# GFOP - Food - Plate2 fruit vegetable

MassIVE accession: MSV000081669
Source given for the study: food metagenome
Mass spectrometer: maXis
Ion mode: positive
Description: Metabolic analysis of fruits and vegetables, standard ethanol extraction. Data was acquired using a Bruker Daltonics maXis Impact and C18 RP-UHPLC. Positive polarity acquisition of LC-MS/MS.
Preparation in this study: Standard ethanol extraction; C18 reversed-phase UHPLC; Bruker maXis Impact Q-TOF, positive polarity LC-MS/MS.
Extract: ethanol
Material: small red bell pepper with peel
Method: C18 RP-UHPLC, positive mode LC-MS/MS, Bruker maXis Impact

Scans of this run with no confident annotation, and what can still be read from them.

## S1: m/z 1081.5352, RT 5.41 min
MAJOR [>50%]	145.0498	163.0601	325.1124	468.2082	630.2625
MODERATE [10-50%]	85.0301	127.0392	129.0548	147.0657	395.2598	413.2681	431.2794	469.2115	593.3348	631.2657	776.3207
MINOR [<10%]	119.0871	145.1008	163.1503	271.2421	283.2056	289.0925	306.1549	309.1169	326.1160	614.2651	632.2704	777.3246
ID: Fragments with one fitting formula: 145.1008 C11H13+.

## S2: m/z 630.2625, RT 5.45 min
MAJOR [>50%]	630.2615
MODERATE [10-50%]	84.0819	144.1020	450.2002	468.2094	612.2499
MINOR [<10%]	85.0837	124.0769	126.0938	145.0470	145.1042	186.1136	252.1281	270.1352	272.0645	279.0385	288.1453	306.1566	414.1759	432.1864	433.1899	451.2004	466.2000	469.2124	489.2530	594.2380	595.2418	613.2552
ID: Losses from the precursor: H2O to 612.2499, C6H10O5 to 468.2094, C6H12O6 to 450.2002, C12H20O10 to 306.1566. Fragments with one fitting formula: 124.0769 C7H10NO+, 84.0819 C5H10N+.

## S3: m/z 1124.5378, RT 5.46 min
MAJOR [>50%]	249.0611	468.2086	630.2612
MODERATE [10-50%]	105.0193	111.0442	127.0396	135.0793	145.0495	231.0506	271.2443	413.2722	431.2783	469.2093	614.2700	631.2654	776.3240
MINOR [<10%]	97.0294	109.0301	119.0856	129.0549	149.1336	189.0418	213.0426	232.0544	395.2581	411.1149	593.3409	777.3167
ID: Fragments with one fitting formula: 149.1336 C11H17+, 119.0856 C9H11+, 97.0294 C5H5O2+.
